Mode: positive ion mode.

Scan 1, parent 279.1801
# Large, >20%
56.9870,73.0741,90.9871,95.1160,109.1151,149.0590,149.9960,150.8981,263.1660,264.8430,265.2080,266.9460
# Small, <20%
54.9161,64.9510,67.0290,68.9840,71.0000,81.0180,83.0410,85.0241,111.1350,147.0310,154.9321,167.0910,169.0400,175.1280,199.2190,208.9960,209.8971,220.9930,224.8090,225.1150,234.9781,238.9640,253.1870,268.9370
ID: No formula scored well. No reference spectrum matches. Eluted at 59.1 min.

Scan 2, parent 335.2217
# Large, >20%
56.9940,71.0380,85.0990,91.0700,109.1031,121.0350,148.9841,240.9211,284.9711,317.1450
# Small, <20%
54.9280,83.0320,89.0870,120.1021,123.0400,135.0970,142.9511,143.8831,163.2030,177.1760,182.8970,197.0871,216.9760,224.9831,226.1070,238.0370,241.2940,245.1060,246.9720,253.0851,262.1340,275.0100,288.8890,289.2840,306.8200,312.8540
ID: Tentative composition C20H31O4+. Eluted at 59.0 min.

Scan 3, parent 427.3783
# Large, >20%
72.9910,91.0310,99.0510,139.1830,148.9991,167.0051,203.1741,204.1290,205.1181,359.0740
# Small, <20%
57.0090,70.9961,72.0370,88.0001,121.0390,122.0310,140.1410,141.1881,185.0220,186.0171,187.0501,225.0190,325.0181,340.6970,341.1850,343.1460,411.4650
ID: The ion is C26H51O4+. A better scan would help confirm this. Some main peaks are unassigned, so the spectrum may be mixed. Eluted at 59.1 min.

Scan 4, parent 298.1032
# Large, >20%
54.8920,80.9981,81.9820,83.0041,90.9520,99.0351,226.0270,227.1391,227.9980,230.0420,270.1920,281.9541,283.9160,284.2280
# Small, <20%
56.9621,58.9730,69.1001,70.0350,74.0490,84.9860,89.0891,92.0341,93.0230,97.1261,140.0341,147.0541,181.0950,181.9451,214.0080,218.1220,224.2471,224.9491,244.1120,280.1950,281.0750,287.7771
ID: Precursor loses NH3 to 281.0750. No formula scored well. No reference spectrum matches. Eluted at 59.1 min.

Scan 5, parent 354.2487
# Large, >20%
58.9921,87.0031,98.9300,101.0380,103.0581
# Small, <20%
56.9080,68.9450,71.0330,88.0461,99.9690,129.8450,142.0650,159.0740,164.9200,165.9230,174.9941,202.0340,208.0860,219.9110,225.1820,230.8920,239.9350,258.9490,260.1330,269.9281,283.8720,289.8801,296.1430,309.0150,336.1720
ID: No formula scored well. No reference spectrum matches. Eluted at 59.1 min.

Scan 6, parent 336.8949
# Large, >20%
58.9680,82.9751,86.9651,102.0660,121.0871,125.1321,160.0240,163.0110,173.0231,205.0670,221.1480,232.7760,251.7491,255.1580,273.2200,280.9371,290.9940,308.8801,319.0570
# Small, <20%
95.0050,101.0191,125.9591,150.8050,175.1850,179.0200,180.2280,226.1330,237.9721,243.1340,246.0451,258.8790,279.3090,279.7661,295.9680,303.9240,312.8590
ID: No formula scored well. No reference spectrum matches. Eluted at 59.1 min.

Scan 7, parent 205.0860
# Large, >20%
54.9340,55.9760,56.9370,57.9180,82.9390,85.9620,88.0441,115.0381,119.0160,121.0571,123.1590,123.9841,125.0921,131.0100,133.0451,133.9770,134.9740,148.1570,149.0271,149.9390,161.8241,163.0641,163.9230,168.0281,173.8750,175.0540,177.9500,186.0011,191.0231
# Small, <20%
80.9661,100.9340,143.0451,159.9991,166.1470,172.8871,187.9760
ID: Tentative composition C12H13O3+. Some main peaks are unassigned, so the spectrum may be mixed. Eluted at 59.0 min.

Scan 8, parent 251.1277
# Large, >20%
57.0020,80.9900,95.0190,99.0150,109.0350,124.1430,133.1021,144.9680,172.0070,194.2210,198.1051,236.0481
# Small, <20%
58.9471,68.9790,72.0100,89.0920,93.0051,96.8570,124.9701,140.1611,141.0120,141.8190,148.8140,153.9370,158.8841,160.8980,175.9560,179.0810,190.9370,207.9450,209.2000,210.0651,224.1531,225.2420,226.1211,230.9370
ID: The ion is C14H19O4+. A better scan would help confirm this. Some main peaks are unassigned, so the spectrum may be mixed. Eluted at 59.1 min.

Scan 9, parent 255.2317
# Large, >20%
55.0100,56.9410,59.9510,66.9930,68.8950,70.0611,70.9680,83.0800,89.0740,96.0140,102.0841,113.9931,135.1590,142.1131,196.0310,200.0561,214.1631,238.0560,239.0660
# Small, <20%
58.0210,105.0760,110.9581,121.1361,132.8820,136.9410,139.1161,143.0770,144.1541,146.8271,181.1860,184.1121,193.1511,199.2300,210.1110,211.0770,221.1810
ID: Tentative composition C16H31O2+. Some main peaks are unassigned, so the spectrum may be mixed. Eluted at 59.1 min.

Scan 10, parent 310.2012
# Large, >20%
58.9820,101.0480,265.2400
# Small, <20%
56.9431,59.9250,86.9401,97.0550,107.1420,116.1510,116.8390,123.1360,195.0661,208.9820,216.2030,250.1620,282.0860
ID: Tentative composition C17H28NO4+. A better scan would help confirm this. Some main peaks are unassigned, so the spectrum may be mixed. Eluted at 59.1 min.

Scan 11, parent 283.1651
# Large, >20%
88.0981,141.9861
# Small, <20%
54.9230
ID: Tentative composition C14H23N2O4+. A better scan would help confirm this. Some main peaks are unassigned, so the spectrum may be mixed. Eluted at 59.1 min.

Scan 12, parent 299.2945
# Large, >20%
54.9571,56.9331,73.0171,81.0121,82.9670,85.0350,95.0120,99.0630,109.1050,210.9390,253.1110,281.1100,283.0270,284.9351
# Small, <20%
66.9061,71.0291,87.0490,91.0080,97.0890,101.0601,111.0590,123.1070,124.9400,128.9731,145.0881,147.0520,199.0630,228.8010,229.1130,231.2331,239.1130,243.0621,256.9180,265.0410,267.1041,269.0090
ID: Tentative composition C19H39O2+. Eluted at 59.1 min.

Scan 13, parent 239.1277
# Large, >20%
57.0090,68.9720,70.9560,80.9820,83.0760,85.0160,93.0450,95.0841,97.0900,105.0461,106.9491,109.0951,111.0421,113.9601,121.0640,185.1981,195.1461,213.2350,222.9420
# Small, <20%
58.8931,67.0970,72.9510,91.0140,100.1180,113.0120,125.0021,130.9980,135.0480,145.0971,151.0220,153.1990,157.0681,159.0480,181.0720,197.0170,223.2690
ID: Tentative composition C13H19O4+. A better scan would help confirm this. Some main peaks are unassigned, so the spectrum may be mixed. Eluted at 59.1 min.

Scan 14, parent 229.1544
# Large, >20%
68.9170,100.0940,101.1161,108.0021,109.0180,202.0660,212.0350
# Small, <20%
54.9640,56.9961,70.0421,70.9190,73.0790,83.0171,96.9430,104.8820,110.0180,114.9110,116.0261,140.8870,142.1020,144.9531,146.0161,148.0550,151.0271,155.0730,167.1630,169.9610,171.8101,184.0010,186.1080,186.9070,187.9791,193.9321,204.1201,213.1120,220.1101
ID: Tentative composition C11H21N2O3+. A better scan would help confirm this. Some main peaks are unassigned, so the spectrum may be mixed. Eluted at 59.1 min.

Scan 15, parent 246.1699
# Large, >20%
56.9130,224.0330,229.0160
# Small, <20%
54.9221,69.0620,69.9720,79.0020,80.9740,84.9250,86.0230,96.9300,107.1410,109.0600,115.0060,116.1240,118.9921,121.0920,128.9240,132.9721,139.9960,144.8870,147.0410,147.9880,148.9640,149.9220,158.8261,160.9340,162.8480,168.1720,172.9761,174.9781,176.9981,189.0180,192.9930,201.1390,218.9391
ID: Tentative composition C12H24NO4+. Some main peaks are unassigned, so the spectrum may be mixed. Eluted at 59.1 min.

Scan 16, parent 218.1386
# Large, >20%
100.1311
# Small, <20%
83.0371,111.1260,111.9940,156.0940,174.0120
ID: Tentative composition C10H20NO4+. Some main peaks are unassigned, so the spectrum may be mixed. Eluted at 59.1 min.

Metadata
Organism or sample type: Homo sapiens
Acquired on: Orbitrap Eclipse
Material: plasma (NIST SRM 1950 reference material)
Method: MS/MS in quadrupole linear ion trap
Dataset: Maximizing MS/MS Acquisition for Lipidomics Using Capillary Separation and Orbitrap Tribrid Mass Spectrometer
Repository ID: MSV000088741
